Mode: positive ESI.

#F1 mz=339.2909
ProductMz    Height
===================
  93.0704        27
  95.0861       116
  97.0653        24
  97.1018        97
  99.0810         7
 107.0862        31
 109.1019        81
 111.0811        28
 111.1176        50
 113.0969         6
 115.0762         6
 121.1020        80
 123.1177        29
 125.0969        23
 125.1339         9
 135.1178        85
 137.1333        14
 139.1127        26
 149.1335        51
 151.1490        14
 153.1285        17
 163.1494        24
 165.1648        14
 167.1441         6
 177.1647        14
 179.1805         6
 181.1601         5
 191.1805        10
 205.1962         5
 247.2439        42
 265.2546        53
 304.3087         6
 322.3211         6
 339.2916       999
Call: C21H39O3+; most likely C21H40O4 as [M+H-H2O]+. No structure assigned. Confidence 0.84. Elutes at 972 s.
Fragment ions: 93.0704 = C7H9+; 95.0861 = C7H11+; 97.0653 = C6H9O+; 97.1018 = C7H13+; 99.0810 = C6H11O+; 107.0862 = C8H11+; 109.1019 = C8H13+; 111.0811 = C7H11O+; 111.1176 = C8H15+; 113.0969 = C7H13O+; 115.0762 = C6H11O2+; 121.1020 = C9H13+; 123.1177 = C9H15+; 125.0969 = C8H13O+; 125.1339 = C9H17+; 135.1178 = C10H15+; 137.1333 = C10H17+; 139.1127 = C9H15O+; 149.1335 = C11H17+; 151.1490 = C11H19+; 153.1285 = C10H17O+; 163.1494 = C12H19+; 165.1648 = C12H21+; 167.1441 = C11H19O+; 177.1647 = C13H21+; 179.1805 = C13H23+; 181.1601 = C12H21O+; 191.1805 = C14H23+; 205.1962 = C15H25+; 247.2439 = C18H31+ (loss of C3H8O3); 265.2546 = C18H33O+ (loss of C3H6O2); 339.2916 = C21H39O3+ (precursor)

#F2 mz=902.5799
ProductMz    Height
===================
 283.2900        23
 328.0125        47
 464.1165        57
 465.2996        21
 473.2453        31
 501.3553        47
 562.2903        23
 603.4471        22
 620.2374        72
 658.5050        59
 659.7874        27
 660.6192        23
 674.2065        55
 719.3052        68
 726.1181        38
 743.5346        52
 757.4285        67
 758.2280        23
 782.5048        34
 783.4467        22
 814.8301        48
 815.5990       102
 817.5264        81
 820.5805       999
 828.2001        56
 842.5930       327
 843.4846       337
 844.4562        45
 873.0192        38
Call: Tentative composition C47H85NO13P+. Elutes at 963 s.

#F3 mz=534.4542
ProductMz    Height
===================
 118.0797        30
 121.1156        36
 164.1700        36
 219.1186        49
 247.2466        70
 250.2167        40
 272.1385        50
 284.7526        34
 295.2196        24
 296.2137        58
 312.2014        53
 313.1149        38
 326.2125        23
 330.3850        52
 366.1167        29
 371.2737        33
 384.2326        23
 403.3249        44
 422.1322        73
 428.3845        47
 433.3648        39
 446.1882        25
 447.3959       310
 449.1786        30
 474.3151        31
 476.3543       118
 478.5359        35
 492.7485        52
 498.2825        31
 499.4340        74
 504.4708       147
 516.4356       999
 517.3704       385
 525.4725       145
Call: Tentative composition C33H60NO4+. Elutes at 948 s.

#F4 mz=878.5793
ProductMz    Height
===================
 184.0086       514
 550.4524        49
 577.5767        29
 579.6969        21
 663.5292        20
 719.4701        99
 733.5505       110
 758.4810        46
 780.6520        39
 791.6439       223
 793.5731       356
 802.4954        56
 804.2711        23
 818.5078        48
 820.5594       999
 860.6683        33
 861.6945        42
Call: Tentative composition C45H85NO13P+. This scan alone may not settle the call. Much of the strong signal is not assigned to this ion. Elutes at 964 s.

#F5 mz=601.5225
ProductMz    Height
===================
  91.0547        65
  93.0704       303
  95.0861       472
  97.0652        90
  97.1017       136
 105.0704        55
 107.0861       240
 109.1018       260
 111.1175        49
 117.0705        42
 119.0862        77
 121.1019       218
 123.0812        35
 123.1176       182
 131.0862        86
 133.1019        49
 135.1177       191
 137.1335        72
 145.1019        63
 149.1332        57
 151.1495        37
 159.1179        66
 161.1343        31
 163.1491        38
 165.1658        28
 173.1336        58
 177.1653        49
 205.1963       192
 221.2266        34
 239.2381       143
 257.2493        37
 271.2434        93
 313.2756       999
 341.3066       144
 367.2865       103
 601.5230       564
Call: Tentative composition C39H69O4+. Elutes at 1001 s.
Fragment ions: 91.0547 = C7H7+; 93.0704 = C7H9+; 95.0861 = C7H11+; 97.0652 = C6H9O+; 97.1017 = C7H13+; 105.0704 = C8H9+; 107.0861 = C8H11+; 109.1018 = C8H13+; 111.1175 = C8H15+; 117.0705 = C9H9+; 119.0862 = C9H11+; 121.1019 = C9H13+; 123.1176 = C9H15+; 131.0862 = C10H11+; 133.1019 = C10H13+; 135.1177 = C10H15+; 137.1335 = C10H17+; 145.1019 = C11H13+; 149.1332 = C11H17+; 159.1179 = C12H15+; 173.1336 = C13H17+; 177.1653 = C13H21+; 205.1963 = C15H25+; 239.2381 = C16H31O+; 271.2434 = C20H31+; 313.2756 = C19H37O3+; 341.3066 = C21H41O3+; 367.2865 = C22H39O4+; 601.5230 = C39H69O4+ (precursor)

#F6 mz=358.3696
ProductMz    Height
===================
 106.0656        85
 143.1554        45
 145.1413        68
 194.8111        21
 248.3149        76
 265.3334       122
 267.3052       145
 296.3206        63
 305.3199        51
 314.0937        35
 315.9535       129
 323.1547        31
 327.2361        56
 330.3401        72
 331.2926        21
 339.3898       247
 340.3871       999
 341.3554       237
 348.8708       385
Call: Ion formula C22H48NO2+; adduct and structure open. Elutes at 968 s.

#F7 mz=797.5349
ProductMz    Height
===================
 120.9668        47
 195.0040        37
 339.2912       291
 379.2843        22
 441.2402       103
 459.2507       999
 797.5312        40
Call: Tentative composition C42H79NaO10P+. Elutes at 980 s.
Fragment ions: 339.2912 = C21H39O3+; 441.2402 = C21H39NaO6P+; 459.2507 = C21H41NaO7P+; 797.5312 = C42H79NaO10P+ (precursor)

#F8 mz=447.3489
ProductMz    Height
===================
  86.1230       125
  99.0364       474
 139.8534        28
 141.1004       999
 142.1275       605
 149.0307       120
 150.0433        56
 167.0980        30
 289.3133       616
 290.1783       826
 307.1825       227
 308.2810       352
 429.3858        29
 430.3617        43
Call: Tentative composition C28H47O4+. This scan alone may not settle the call. Much of the strong signal is not assigned to this ion. Elutes at 948 s.

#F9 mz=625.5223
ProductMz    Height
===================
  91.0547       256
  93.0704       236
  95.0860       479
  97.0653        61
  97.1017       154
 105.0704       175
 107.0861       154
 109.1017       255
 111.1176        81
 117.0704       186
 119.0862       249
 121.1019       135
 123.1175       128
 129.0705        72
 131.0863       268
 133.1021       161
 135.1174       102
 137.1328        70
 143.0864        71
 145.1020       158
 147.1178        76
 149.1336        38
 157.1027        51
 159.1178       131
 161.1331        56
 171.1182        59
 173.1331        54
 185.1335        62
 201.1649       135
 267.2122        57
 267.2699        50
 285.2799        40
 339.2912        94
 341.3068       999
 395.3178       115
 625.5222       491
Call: Tentative composition C41H69O4+. Elutes at 961 s.
Fragment ions: 91.0547 = C7H7+; 93.0704 = C7H9+; 95.0860 = C7H11+; 97.0653 = C6H9O+; 97.1017 = C7H13+; 105.0704 = C8H9+; 107.0861 = C8H11+; 109.1017 = C8H13+; 111.1176 = C8H15+; 117.0704 = C9H9+; 119.0862 = C9H11+; 121.1019 = C9H13+; 123.1175 = C9H15+; 129.0705 = C10H9+; 131.0863 = C10H11+; 133.1021 = C10H13+; 135.1174 = C10H15+; 137.1328 = C10H17+; 143.0864 = C11H11+; 145.1020 = C11H13+; 147.1178 = C11H15+; 157.1027 = C12H13+; 159.1178 = C12H15+; 161.1331 = C12H17+; 171.1182 = C13H15+; 173.1331 = C13H17+; 185.1335 = C14H17+; 201.1649 = C15H21+; 267.2122 = C20H27+; 267.2699 = C18H35O+; 285.2799 = C18H37O2+; 339.2912 = C21H39O3+; 341.3068 = C21H41O3+; 395.3178 = C24H43O4+; 625.5222 = C41H69O4+ (precursor)

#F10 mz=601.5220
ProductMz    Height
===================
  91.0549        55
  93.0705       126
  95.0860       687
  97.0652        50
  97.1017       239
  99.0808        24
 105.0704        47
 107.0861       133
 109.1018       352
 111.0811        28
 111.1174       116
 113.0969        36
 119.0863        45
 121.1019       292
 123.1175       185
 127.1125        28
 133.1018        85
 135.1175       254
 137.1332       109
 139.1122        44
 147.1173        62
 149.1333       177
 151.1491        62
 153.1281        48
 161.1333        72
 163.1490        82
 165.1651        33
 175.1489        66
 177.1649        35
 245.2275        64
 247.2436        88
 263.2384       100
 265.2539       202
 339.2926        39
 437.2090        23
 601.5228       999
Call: C39H69O4+; most likely C39H70O5 as [M+H-H2O]+. No structure assigned. Confidence 0.83. Elutes at 942 s.
Fragment ions: 91.0549 = C7H7+; 93.0705 = C7H9+; 95.0860 = C7H11+; 97.0652 = C6H9O+; 97.1017 = C7H13+; 105.0704 = C8H9+; 107.0861 = C8H11+; 109.1018 = C8H13+; 111.0811 = C7H11O+; 111.1174 = C8H15+; 113.0969 = C7H13O+; 119.0863 = C9H11+; 121.1019 = C9H13+; 123.1175 = C9H15+; 127.1125 = C8H15O+; 133.1018 = C10H13+; 135.1175 = C10H15+; 137.1332 = C10H17+; 139.1122 = C9H15O+; 147.1173 = C11H15+; 149.1333 = C11H17+; 151.1491 = C11H19+; 153.1281 = C10H17O+; 161.1333 = C12H17+; 163.1490 = C12H19+; 165.1651 = C12H21+; 175.1489 = C13H19+; 177.1649 = C13H21+; 245.2275 = C18H29+; 247.2436 = C18H31+; 263.2384 = C18H31O+; 265.2539 = C18H33O+; 601.5228 = C39H69O4+ (precursor)

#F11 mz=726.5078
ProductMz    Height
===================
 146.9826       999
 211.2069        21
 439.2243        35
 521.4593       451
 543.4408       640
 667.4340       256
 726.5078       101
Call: C38H74NNaO8P+; most likely C38H74NO8P as [M+Na]+. No structure assigned. Likely class: Glycerophospholipids. Confidence 0.87. Elutes at 993 s.
Fragment ions: 146.9826 = C2H5NaO4P+; 521.4593 = C33H61O4+; 543.4408 = C33H60NaO4+; 667.4340 = C35H65NaO8P+ (loss of C3H9N); 726.5078 = C38H74NNaO8P+ (precursor)

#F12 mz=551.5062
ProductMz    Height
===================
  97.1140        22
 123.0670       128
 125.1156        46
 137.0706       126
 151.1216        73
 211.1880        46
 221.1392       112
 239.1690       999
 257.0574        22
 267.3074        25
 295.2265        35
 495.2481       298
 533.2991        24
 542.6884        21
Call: Ion formula C35H67O4+; adduct and structure open. This scan alone may not settle the call. Elutes at 997 s.

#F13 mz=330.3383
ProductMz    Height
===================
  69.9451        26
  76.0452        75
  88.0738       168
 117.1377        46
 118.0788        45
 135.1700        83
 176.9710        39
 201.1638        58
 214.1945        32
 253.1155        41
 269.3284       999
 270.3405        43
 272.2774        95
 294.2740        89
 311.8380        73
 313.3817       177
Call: Tentative composition C20H44NO2+. Elutes at 970 s.

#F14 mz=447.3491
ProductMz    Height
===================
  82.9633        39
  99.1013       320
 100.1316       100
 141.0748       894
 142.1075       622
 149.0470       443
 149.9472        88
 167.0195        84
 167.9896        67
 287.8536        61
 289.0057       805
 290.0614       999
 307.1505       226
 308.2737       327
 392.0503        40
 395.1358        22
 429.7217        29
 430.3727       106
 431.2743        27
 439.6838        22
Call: Ion formula C28H47O4+; adduct and structure open. This scan alone may not settle the call. Much of the strong signal is not assigned to this ion. Elutes at 983 s.

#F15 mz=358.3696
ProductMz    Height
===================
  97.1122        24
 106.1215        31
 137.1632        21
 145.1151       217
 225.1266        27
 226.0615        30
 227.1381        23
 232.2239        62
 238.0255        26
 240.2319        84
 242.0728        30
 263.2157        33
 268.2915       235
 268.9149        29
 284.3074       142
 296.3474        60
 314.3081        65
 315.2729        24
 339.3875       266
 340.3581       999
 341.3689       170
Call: Ion formula C22H48NO2+; adduct and structure open. Elutes at 938 s.

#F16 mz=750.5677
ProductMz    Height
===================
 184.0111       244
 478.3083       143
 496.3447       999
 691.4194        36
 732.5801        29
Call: Tentative composition C40H81NO9P+. This scan alone may not settle the call. Elutes at 958 s.

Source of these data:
Organism or sample type: Homo sapiens
MS platform: LTQ Orbitrap Velos
Study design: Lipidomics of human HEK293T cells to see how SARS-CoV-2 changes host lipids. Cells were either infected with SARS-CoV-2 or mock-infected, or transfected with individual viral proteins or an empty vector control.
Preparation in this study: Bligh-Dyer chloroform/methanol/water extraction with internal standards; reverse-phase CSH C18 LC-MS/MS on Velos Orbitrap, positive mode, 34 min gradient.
This injection: strain: HEK293T; material: cells; treatment: viral protein NSP11 plasmid; time: 48 h
Dataset: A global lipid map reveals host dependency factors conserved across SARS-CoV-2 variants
